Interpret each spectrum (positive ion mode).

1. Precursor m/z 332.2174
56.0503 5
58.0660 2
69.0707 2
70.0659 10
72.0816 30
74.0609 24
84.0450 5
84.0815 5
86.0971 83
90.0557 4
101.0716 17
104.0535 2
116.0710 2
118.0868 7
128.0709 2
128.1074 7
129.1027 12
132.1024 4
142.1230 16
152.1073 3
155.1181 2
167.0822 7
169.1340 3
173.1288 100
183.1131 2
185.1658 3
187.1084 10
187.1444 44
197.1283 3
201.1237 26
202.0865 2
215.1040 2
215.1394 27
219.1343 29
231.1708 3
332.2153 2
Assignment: C15H30N3O5+; most likely C15H29N3O5 as [M+H]+. No structure assigned. Confidence 0.99. tR 1.8 min.
Peaks:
  332.2153: C15H30N3O5+ (precursor)
  219.1343: C9H19N2O4+
  215.1394: C10H19N2O3+
  201.1237: C9H17N2O3+
  187.1444: C9H19N2O2+
  187.1084: C8H15N2O3+
  173.1288: C8H17N2O2+
  167.0822: C8H11N2O2+
  142.1230: C8H16NO+
  129.1027: C6H13N2O+
  128.1074: C7H14NO+
  118.0868: C5H12NO2+
  101.0716: C4H9N2O+
  86.0971: C5H12N+
  84.0815: C5H10N+
  84.0450: C4H6NO+
  74.0609: C3H8NO+
  72.0816: C4H10N+
  70.0659: C4H8N+
  56.0503: C3H6N+
Possible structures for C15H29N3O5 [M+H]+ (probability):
  Thr-Val-Leu, CC(C)CC(NC(=O)C(NC(=O)C(N)C(C)O)C(C)C)C(=O)O (20%)
  Thr-Val-Ile, CCC(C)C(NC(=O)C(NC(=O)C(N)C(C)O)C(C)C)C(=O)O (14%)
  other (66%)

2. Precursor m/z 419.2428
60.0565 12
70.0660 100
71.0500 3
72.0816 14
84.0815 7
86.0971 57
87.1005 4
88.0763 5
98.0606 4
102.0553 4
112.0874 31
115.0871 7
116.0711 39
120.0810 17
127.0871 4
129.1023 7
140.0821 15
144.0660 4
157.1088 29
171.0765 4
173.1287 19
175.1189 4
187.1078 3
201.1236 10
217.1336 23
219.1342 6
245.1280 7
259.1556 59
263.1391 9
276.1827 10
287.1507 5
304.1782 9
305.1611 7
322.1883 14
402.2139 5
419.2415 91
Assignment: [M+H]+ of C20H30N6O4; probably Arg-Phe-Pro, NC(N)=NCCCC(N)C(=O)NC(Cc1ccccc1)C(=O)N1CCCC1C(=O)O or a near isomer. Likely class: Carboxylic acids and derivatives. Confidence 0.73. tR 1.7 min.
Peaks:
  419.2415: C20H31N6O4+ (precursor)
  402.2139: C20H28N5O4+
  322.1883: C15H24N5O3+
  305.1611: C15H21N4O3+
  304.1782: C15H22N5O2+
  287.1507: C15H19N4O2+
  276.1827: C14H22N5O+
  263.1391: C14H19N2O3+
  259.1556: C14H19N4O+
  219.1342: C9H19N2O4+
  217.1336: C13H17N2O+
  201.1236: C9H17N2O3+
  173.1287: C8H17N2O2+
  157.1088: C6H13N4O+
  144.0660: C6H10NO3+
  140.0821: C6H10N3O+
  129.1023: C6H13N2O+
  127.0871: C6H11N2O+
  120.0810: C8H10N+
  116.0711: C5H10NO2+
  115.0871: C5H11N2O+
  112.0874: C5H10N3+
  98.0606: C5H8NO+
  88.0763: C4H10NO+
  86.0971: C5H12N+
  84.0815: C5H10N+
  72.0816: C4H10N+
  70.0660: C4H8N+
Possible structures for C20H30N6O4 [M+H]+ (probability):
  Arg-Phe-Pro, NC(N)=NCCCC(N)C(=O)NC(Cc1ccccc1)C(=O)N1CCCC1C(=O)O (73%)
  other (27%)

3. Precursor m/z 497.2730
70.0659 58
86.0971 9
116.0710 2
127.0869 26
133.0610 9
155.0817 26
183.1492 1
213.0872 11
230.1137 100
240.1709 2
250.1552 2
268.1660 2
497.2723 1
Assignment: Tentatively CCC(C)C(NC(=O)C1CCCN1C(=O)CN)C(=O)N1CCCC1C(=O)NC(CC(N)=O)C(=O)O or a related isomer (C22H36N6O7, [M+H]+). Confidence 0.52. tR 1.8 min.
Peaks:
  497.2723: C22H37N6O7+ (precursor)
  230.1137: C9H16N3O4+
  213.0872: C9H13N2O4+
  155.0817: C7H11N2O2+
  133.0610: C4H9N2O3+
  127.0869: C6H11N2O+
  86.0971: C5H12N+
  70.0659: C4H8N+
Possible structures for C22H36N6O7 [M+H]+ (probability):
  CCC(C)C(NC(=O)C1CCCN1C(=O)CN)C(=O)N1CCCC1C(=O)NC(CC(N)=O)C(=O)O (20%)
  CC(C)CC(NC(=O)C1CCCN1C(=O)CN)C(=O)N1CCCC1C(=O)NC(CC(N)=O)C(=O)O (in silico) (6%)
  other (74%)

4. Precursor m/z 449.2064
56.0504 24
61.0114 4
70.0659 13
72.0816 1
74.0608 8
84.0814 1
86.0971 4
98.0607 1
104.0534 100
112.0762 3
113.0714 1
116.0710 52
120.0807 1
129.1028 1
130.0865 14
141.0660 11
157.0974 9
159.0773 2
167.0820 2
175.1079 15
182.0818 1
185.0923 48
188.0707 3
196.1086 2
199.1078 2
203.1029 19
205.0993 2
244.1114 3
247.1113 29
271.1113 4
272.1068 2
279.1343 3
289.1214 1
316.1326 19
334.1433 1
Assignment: Tentatively CSCCC(NC(=O)C(NC(=O)C(N)C(C)O)C(C)O)C(=O)N1CCCC1C(=O)O or a related isomer (C18H32N4O7S, [M+H]+). Confidence 0.56. tR 1.5 min.
Peaks:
  316.1326: C13H22N3O4S+
  247.1113: C10H19N2O3S+
  203.1029: C8H15N2O4+
  185.0923: C8H13N2O3+
  175.1079: C7H15N2O3+
  157.0974: C7H13N2O2+
  141.0660: C6H9N2O2+
  130.0865: C6H12NO2+
  116.0710: C5H10NO2+
  104.0534: C4H10NS+
  74.0608: C3H8NO+
  70.0659: C4H8N+
  61.0114: C2H5S+
  56.0504: C3H6N+
Possible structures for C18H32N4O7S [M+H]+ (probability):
  CSCCC(NC(=O)C(NC(=O)C(N)C(C)O)C(C)O)C(=O)N1CCCC1C(=O)O (56%)
  other (44%)

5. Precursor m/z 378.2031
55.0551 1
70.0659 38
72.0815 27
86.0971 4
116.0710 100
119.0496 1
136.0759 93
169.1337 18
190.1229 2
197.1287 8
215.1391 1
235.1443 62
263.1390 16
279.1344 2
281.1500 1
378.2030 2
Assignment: Tentatively Tyr-Val-Pro, CC(C)C(NC(=O)C(N)Cc1ccc(O)cc1)C(=O)N1CCCC1C(=O)O or a related isomer (C19H27N3O5, [M+H]+). Confidence 0.52. tR 1.7 min.
Peaks:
  378.2030: C19H28N3O5+ (precursor)
  263.1390: C14H19N2O3+
  235.1443: C13H19N2O2+
  197.1287: C10H17N2O2+
  169.1337: C9H17N2O+
  136.0759: C8H10NO+
  116.0710: C5H10NO2+
  72.0815: C4H10N+
  70.0659: C4H8N+
Possible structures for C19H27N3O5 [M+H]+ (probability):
  Val-Tyr-Pro, CC(C)C(N)C(=O)NC(Cc1ccc(O)cc1)C(=O)N1CCCC1C(=O)O (27%)
  Tyr-Val-Pro, CC(C)C(NC(=O)C(N)Cc1ccc(O)cc1)C(=O)N1CCCC1C(=O)O (20%)
  other (53%)

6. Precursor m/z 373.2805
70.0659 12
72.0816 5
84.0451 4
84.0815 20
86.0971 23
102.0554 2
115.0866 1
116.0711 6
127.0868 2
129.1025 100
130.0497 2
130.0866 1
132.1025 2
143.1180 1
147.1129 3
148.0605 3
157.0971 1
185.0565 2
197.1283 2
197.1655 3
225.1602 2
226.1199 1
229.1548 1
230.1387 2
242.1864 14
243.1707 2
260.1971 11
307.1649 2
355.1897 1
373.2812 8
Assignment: Tentatively Lys-Ile-Leu, CCC(C)C(NC(=O)C(N)CCCCN)C(=O)NC(CC(C)C)C(=O)O or a related isomer (C18H36N4O4, [M+H]+). Likely class: Polypeptides. Confidence 0.52. tR 1.8 min.
Peaks:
  373.2812: C18H37N4O4+ (precursor)
  260.1971: C12H26N3O3+
  242.1864: C12H24N3O2+
  129.1025: C6H13N2O+
  116.0711: C5H10NO2+
  86.0971: C5H12N+
  84.0815: C5H10N+
  72.0816: C4H10N+
  70.0659: C4H8N+

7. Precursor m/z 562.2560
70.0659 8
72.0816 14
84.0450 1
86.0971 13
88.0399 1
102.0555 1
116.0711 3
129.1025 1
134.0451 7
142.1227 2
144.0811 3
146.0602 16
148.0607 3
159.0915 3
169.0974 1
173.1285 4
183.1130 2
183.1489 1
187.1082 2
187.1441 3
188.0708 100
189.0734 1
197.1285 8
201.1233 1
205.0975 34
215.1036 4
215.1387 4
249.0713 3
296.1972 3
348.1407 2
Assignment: Tentative composition C23H40N5O9S+. The call may need more than this one scan. Confidence 0.61. tR 1.6 min.
Peaks:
  205.0975: C11H13N2O2+
  197.1285: C10H17N2O2+
  188.0708: C11H10NO2+
  173.1285: C8H17N2O2+
  146.0602: C9H8NO+
  134.0451: C4H8NO4+
  86.0971: C5H12N+
  72.0816: C4H10N+
  70.0659: C4H8N+

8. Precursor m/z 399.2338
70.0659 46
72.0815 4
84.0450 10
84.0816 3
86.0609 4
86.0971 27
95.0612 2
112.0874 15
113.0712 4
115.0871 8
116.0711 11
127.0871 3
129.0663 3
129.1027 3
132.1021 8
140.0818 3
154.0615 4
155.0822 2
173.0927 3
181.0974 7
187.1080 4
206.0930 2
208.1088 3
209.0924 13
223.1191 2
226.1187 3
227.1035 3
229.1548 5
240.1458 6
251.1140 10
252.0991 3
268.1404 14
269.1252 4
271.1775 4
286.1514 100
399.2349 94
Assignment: Reads as magnesium adduct ion (MgC18H35N2O6+). Confidence 0.51. tR 1.7 min.

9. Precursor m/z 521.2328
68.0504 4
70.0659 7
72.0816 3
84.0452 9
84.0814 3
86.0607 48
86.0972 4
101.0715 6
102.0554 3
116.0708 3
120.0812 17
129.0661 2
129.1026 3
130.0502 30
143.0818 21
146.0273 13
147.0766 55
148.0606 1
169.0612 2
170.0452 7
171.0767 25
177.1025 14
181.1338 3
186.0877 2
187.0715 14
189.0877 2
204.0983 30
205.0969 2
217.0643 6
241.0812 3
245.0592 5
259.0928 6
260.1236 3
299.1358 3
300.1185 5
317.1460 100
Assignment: By mass alone: 171.0767 C7H11N2O3+, 170.0452 C7H8NO4+, 147.0766 C5H11N2O3+, 143.0818 C6H11N2O2+, 130.0502 C5H8NO3+, 120.0812 C8H10N+, 101.0715 C4H9N2O+, 86.0607 C4H8NO+. Commonly read as 120.0812 (phenylalanine immonium), though other structures fit. Ranked ion formulas (unconfirmed): C26H37N2O7S+ 0.15. tR 1.6 min.

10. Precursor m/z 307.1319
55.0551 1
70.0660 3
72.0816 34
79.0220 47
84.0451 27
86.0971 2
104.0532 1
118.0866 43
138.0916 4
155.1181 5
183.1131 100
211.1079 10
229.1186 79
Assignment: By mass alone: 118.0866 C5H12NO2+, 84.0451 C4H6NO+. Commonly read as 84.0451 (glutamate or glutamine fragment), though other structures fit. tR 1.7 min.

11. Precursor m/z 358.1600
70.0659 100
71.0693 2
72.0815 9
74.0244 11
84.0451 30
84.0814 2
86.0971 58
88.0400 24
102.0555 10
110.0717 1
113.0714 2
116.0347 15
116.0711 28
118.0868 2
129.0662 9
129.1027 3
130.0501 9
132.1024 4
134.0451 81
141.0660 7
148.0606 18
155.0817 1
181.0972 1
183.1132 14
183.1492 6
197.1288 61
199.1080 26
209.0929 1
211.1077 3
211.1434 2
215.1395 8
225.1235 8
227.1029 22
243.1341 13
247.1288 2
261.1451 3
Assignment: C15H24N3O7+; most likely C15H23N3O7 as [M+H]+. No structure assigned. Confidence 0.79. tR 1.6 min.
Peaks:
  243.1341: C11H19N2O4+
  227.1029: C10H15N2O4+
  225.1235: C11H17N2O3+
  215.1395: C10H19N2O3+
  199.1080: C9H15N2O3+
  197.1288: C10H17N2O2+
  183.1492: C10H19N2O+
  183.1132: C9H15N2O2+
  148.0606: C5H10NO4+
  141.0660: C6H9N2O2+
  134.0451: C4H8NO4+
  132.1024: C6H14NO2+
  130.0501: C5H8NO3+
  129.0662: C5H9N2O2+
  116.0711: C5H10NO2+
  116.0347: C4H6NO3+
  102.0555: C4H8NO2+
  88.0400: C3H6NO2+
  86.0971: C5H12N+
  84.0451: C4H6NO+
  74.0244: C2H4NO2+
  72.0815: C4H10N+
  70.0659: C4H8N+

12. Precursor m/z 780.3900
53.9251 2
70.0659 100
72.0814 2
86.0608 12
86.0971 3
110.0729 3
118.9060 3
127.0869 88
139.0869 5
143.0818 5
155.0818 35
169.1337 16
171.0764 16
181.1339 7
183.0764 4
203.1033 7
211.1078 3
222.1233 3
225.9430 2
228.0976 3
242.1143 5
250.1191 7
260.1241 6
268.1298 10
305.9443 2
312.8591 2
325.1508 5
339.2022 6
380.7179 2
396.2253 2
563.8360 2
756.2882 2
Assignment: Tentative composition C34H54N9O12+. Likely class: Polypeptides. Confidence 0.89. tR 1.6 min.
Peaks:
  268.1298: C12H18N3O4+
  260.1241: C10H18N3O5+
  250.1191: C12H16N3O3+
  242.1143: C10H16N3O4+
  203.1033: C8H15N2O4+
  183.0764: C8H11N2O3+
  181.1339: C10H17N2O+
  171.0764: C7H11N2O3+
  169.1337: C9H17N2O+
  155.0818: C7H11N2O2+
  143.0818: C6H11N2O2+
  139.0869: C7H11N2O+
  127.0869: C6H11N2O+
  86.0608: C4H8NO+
  70.0659: C4H8N+

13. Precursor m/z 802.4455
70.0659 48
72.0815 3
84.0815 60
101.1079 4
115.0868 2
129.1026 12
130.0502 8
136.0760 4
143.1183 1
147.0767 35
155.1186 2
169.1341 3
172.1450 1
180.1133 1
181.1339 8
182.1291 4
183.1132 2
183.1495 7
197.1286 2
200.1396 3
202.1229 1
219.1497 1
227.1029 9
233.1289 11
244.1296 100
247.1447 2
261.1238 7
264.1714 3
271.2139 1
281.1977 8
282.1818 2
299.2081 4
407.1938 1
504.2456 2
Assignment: [M+H]+ of C38H59N9O10; probably CC(NC(=O)C(N)CCCCN)C(=O)NC(C(=O)N1CCCC1C(=O)NC(Cc1ccc(O)cc1)C(=O)N1CCCC1C(=O)NC(CCC(N)=O)C(=O)O)C(C)C or a near isomer. Confidence 0.71. tR 1.6 min.
Peaks:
  281.1977: C14H25N4O2+
  261.1238: C14H17N2O3+
  244.1296: C10H18N3O4+
  233.1289: C13H17N2O2+
  227.1029: C10H15N2O4+
  183.1495: C10H19N2O+
  181.1339: C10H17N2O+
  147.0767: C5H11N2O3+
  136.0760: C8H10NO+
  130.0502: C5H8NO3+
  129.1026: C6H13N2O+
  101.1079: C5H13N2+
  84.0815: C5H10N+
  70.0659: C4H8N+
Possible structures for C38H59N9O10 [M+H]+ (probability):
  CC(NC(=O)C(N)CCCCN)C(=O)NC(C(=O)N1CCCC1C(=O)NC(Cc1ccc(O)cc1)C(=O)N1CCCC1C(=O)NC(CCC(N)=O)C(=O)O)C(C)C (71%)
  other (29%)

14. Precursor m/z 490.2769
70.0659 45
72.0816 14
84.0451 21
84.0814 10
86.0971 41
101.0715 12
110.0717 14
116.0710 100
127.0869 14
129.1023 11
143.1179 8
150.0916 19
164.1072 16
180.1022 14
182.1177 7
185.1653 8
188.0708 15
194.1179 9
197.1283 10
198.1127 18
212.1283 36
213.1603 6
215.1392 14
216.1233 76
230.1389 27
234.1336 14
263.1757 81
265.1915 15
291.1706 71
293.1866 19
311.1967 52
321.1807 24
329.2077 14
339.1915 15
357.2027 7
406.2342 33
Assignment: By mass alone: 164.1072 C10H14NO+, 150.0916 C9H12NO+, 143.1179 C7H15N2O+, 129.1023 C6H13N2O+, 127.0869 C6H11N2O+, 116.0710 C5H10NO2+, 110.0717 C5H8N3+, 101.0715 C4H9N2O+, 86.0971 C5H12N+, 84.0814 C5H10N+, 84.0451 C4H6NO+. Commonly read as 86.0971 (leucine or isoleucine immonium), 84.0451 (glutamate or glutamine fragment), though other structures fit. Ranked ion formulas (unconfirmed): C22H40N3O9+ 0.23. tR 1.6 min.

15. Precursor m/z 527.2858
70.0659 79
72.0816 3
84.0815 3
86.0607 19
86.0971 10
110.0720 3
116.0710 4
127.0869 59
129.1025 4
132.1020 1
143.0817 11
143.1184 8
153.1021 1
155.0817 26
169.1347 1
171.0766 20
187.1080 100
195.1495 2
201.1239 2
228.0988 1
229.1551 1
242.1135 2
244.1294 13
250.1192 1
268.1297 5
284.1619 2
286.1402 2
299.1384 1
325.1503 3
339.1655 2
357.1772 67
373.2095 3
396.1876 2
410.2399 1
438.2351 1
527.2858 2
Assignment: C23H39N6O8+; most likely C23H38N6O8 as [M+H]+. No structure assigned. Confidence 0.87. tR 1.7 min.
Peaks:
  527.2858: C23H39N6O8+ (precursor)
  357.1772: C15H25N4O6+
  268.1297: C12H18N3O4+
  244.1294: C10H18N3O4+
  187.1080: C8H15N2O3+
  171.0766: C7H11N2O3+
  155.0817: C7H11N2O2+
  143.1184: C7H15N2O+
  143.0817: C6H11N2O2+
  129.1025: C6H13N2O+
  127.0869: C6H11N2O+
  86.0971: C5H12N+
  86.0607: C4H8NO+
  70.0659: C4H8N+

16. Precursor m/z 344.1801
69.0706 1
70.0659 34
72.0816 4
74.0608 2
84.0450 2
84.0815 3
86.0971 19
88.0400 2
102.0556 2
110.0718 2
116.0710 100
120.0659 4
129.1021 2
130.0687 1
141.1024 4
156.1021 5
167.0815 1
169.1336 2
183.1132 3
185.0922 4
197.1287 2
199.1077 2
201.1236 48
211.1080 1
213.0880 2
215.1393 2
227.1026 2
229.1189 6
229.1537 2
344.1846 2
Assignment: By mass alone: 156.1021 C8H14NO2+, 116.0710 C5H10NO2+, 86.0971 C5H12N+. Commonly read as 86.0971 (leucine or isoleucine immonium), though other structures fit. tR 1.7 min.

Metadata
Organism or sample type: Bacteroides vulgatus
Instrument: Q Exactive
Study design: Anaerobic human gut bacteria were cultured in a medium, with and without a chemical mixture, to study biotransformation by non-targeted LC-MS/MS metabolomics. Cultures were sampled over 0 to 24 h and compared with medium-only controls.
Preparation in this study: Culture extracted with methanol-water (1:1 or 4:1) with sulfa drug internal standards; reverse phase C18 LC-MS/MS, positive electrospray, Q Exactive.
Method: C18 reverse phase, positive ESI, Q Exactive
Extract: methanol-water 1:1
Treatment: chemical mixture added
Time: 18 h
Strain: ATCC 8482
Project: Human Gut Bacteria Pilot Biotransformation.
Keywords: biotransformation, hamburger
